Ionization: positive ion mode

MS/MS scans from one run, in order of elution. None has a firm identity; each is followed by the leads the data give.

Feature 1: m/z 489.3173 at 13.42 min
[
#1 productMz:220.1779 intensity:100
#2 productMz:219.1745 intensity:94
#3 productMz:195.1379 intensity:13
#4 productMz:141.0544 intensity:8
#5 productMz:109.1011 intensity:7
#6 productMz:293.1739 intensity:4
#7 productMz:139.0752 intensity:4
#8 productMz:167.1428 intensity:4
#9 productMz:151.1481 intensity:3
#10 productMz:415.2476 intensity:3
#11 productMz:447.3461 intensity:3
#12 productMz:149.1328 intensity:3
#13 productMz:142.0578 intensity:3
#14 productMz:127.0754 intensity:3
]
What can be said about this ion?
By mass alone: 109.1011 C8H13+. Tentative formulas, best first: C24H45N2O8+, score 0.27. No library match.

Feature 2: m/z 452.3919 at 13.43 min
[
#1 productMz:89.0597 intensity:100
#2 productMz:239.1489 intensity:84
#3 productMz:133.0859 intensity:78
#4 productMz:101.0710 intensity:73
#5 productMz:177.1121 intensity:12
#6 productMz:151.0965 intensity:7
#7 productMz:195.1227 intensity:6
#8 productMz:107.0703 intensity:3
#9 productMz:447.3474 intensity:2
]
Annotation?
[M+NH4]+ of C24H50O6; a weak lead is CCCCCCCCCCCCCCOCCOCCOCCOCCOCCO or something close to it. Likely class: Organooxygen compounds. Confidence 0.68.
Ranked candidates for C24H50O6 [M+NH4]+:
  CCCCCCCCCCCCCCOCCOCCOCCOCCOCCO 0.68
  something else 0.32
Assigned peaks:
  239.1489 = C10H23O6+
  195.1227 = C8H19O5+
  151.0965 = C6H15O4+

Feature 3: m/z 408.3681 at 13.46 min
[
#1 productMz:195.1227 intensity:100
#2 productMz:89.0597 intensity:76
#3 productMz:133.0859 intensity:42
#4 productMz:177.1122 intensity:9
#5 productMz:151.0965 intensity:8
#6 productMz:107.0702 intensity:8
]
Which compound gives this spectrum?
[M+NH4]+ of C22H46O5; a weak lead is 2-[2-[2-(2-tetradecoxyethoxy)ethoxy]ethoxy]ethanol, CCCCCCCCCCCCCCOCCOCCOCCOCCO or something close to it. Likely class: Organooxygen compounds. Confidence 0.64.
Ranked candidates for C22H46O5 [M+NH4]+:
  2-[2-[2-(2-tetradecoxyethoxy)ethoxy]ethoxy]ethanol, CCCCCCCCCCCCCCOCCOCCOCCOCCO 0.64
  something else 0.36
Assigned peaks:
  195.1227 = C8H19O5+
  151.0965 = C6H15O4+
  107.0702 = C4H11O3+

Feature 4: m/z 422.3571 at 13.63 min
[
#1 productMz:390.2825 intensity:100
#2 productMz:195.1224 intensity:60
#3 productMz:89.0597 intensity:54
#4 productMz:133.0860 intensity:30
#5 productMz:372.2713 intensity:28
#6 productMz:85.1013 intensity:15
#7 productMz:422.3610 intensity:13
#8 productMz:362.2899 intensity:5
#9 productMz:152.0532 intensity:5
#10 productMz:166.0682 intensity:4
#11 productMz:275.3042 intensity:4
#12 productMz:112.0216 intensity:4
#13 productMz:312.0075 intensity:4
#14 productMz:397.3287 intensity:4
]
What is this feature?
By mass alone: 133.0860 C6H13O3+, 89.0597 C4H9O2+, 85.1013 C6H13+. Formula: undetermined. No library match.

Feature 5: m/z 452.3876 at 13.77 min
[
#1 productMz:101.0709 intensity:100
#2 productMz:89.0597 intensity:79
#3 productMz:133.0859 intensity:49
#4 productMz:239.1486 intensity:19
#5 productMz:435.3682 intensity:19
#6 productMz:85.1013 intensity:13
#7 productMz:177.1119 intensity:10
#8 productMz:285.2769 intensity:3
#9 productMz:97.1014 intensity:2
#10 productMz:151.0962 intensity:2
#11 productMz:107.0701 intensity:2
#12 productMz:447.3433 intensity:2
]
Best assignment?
By mass alone: 101.0709 C4H9N2O+, 89.0597 C4H9O2+, 85.1013 C6H13+. Formula: undetermined. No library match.

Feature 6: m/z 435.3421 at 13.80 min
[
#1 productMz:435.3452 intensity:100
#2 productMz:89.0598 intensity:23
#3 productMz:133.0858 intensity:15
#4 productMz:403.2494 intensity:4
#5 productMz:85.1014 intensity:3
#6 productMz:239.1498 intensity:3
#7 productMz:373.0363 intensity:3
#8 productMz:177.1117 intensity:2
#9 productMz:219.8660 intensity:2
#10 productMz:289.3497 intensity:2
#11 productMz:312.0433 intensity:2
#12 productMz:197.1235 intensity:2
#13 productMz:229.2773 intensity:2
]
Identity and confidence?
By mass alone: 89.0598 C4H9O2+, 85.1014 C6H13+. Tentative formulas, best first: C22H47N2O6+, score 0.44. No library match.

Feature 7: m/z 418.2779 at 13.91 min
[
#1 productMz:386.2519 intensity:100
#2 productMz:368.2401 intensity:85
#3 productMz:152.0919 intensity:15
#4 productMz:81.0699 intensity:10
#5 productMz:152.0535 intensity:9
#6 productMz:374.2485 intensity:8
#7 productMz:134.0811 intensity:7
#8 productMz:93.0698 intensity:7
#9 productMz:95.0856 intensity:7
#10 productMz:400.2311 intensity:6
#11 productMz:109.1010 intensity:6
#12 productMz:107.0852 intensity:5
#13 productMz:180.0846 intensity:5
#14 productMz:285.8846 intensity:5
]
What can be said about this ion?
Losses from the precursor: CH4O to 386.2519. By mass alone: 134.0811 C5H12NO3+, 109.1010 C8H13+, 107.0852 C8H11+, 95.0856 C7H11+, 93.0698 C7H9+, 81.0699 C6H9+. Tentative formulas, best first: C25H40NO2S+, score 0.12. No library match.

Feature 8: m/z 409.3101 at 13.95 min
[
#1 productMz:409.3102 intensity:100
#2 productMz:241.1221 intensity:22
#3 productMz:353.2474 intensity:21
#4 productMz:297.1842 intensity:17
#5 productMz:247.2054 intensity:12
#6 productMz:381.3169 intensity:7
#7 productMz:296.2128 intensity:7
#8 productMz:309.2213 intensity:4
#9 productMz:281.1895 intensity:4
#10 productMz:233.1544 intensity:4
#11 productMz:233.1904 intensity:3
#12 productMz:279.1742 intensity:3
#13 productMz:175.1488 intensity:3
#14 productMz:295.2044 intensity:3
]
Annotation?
Likely formula C28H40O2 ([M+H]+, ion C28H41O2+). Confidence 0.78.
Ranked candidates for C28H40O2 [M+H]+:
  CC(C)(C)C1=CC(=C2C=C(C(C)(C)C)C(=O)C(C(C)(C)C)=C2)C=C(C(C)(C)C)C1=O 0.32
  CCCCC1=CC(=C2C=C(CCCC)C(=O)C(CCCC)=C2)C=C(CCCC)C1=O 0.07
  CCC(C)C1=CC(=C2C=C(C(C)CC)C(=O)C(C(C)CC)=C2)C=C(C(C)CC)C1=O 0.06
  CC(C)(C)C1=CC(=C2C=C(C(C)(C)C)C(=O)C(C(C)(C)C)=C2)C(=O)C(C(C)(C)C)=C1 0.03
  something else 0.52
Assigned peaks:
  409.3102 = precursor
  381.3169 = C27H41O+ (loss of CO)
  353.2474 = C24H33O2+ (loss of C4H8)
  309.2213 = C22H29O+ (loss of C6H12O)
  297.1842 = C20H25O2+ (loss of C8H16)
  296.2128 = C21H28O+•
  295.2044 = C21H27O+ (loss of C7H14O)
  281.1895 = C20H25O+ (loss of C8H16O)
  279.1742 = C20H23O+ (loss of C8H18O)
  247.2054 = C17H27O+ (loss of C11H14O)
  241.1221 = C16H17O2+ (loss of C12H24)
  233.1904 = C16H25O+ (loss of C12H16O)
  233.1544 = C15H21O2+ (loss of C13H20)
  175.1488 = C13H19+

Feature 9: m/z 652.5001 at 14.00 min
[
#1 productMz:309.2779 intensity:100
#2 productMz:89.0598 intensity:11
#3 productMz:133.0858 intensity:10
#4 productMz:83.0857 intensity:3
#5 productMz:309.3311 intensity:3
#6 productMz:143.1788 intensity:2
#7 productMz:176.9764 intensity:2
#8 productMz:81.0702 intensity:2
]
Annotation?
[M+NH4]+ of C34H66O10; a weak lead is CCCCCCCCC=CCCCCCCCC(=O)OCCOCCOCCOCCOCCOCCOCCOCCO or something close to it. Likely class: Fatty Acyls. Confidence 0.57.
Ranked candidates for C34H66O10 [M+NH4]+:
  CCCCCCCCC=CCCCCCCCC(=O)OCCOCCOCCOCCOCCOCCOCCOCCO 0.57
  something else 0.43
Assigned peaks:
  309.2779 = C20H37O2+

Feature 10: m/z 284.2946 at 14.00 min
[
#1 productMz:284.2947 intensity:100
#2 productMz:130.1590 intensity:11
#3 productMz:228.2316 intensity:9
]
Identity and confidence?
Ion formula C18H38NO+; adduct and structure open. This scan alone may not settle the call. Confidence 0.98.
Assigned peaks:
  284.2947 = precursor
  228.2316 = C14H30NO+ (loss of C4H8)
  130.1590 = C8H20N+ (loss of C10H18O)

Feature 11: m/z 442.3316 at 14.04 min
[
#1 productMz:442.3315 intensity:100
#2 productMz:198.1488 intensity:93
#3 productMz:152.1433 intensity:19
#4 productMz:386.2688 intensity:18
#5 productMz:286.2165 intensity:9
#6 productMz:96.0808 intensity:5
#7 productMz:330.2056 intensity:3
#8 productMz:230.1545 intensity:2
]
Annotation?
Ion formula probably C28H44NO3+. Confidence 0.78.
Assigned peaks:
  442.3315 = precursor
  386.2688 = C24H36NO3+ (loss of C4H8)
  286.2165 = C19H28NO+ (loss of C9H16O2)
  198.1488 = C11H20NO2+
  152.1433 = C10H18N+
  96.0808 = C6H10N+

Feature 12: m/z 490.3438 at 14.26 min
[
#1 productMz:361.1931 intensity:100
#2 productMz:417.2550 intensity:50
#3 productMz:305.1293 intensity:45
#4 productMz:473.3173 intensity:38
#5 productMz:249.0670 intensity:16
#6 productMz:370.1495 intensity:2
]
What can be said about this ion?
Ion formula probably C29H49NO3P+. Likely class: Benzene and substituted derivatives. Confidence 0.78.
Ranked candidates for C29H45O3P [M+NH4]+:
  bis(2,4-ditert-butylphenyl) methyl phosphite, COP(Oc1ccc(C(C)(C)C)cc1C(C)(C)C)Oc1ccc(C(C)(C)C)cc1C(C)(C)C 0.30
  CC(C)(C)c1ccc(OP(C)(=O)Oc2ccc(C(C)(C)C)cc2C(C)(C)C)c(C(C)(C)C)c1 0.11
  something else 0.59
Assigned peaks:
  473.3173 = C29H46O3P+ (loss of NH3)
  417.2550 = C25H38O3P+ (loss of C4H11N)
  361.1931 = C21H30O3P+ (loss of C8H19N)
  305.1293 = C17H22O3P+ (loss of C12H27N)
  249.0670 = C13H14O3P+

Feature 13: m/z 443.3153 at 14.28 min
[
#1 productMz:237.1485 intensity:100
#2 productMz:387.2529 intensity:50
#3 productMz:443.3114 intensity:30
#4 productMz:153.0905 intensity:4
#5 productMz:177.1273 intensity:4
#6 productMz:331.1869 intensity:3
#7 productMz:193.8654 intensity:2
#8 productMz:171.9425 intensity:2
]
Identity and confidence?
Ion formula probably C28H43O4+. Confidence 0.51.
Assigned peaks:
  443.3114 = precursor
  387.2529 = C24H35O4+ (loss of C4H8)
  237.1485 = C14H21O3+
  153.0905 = C9H13O2+

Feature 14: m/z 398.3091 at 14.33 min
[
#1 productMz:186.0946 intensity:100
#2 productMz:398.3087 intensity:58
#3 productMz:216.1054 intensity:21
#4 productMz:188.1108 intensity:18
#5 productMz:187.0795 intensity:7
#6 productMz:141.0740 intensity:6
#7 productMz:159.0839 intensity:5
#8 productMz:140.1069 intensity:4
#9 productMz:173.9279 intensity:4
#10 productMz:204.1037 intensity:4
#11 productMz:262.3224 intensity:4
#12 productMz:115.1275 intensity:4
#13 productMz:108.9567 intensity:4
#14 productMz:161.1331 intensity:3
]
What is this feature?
Ion formula probably C23H44NO2S+. This ion alone may not settle the call. Confidence 0.54.
Assigned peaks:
  398.3087 = precursor
  216.1054 = C10H18NO2S+ (loss of C13H26)
  188.1108 = C9H18NOS+
  187.0795 = C9H15O2S+
  186.0946 = C9H16NOS+
  159.0839 = C8H15OS+
  141.0740 = C8H13S+
  140.1069 = C8H14NO+

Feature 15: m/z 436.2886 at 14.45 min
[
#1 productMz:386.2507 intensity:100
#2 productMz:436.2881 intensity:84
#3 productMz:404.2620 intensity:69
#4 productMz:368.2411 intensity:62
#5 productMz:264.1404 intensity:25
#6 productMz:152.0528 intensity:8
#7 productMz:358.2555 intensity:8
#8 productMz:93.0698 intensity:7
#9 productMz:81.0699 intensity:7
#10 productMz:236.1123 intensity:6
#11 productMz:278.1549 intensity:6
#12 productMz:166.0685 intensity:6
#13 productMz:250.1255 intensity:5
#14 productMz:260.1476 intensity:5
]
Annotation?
Ion formula probably C25H42NO3S+. Confidence 0.81.
Assigned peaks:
  436.2881 = precursor
  404.2620 = C24H38NO2S+ (loss of CH4O)
  386.2507 = C24H36NOS+ (loss of CH6O2)
  368.2411 = C24H34NS+ (loss of CH8O3)
  358.2555 = C23H36NS+ (loss of C2H6O3)
  264.1404 = C15H22NOS+ (loss of C10H20O2)
  260.1476 = C16H22NS+ (loss of C9H20O3)
  250.1255 = C14H20NOS+ (loss of C11H22O2)
  166.0685 = C9H12NS+
  152.0528 = C8H10NS+
  93.0698 = C7H9+
  81.0699 = C6H9+
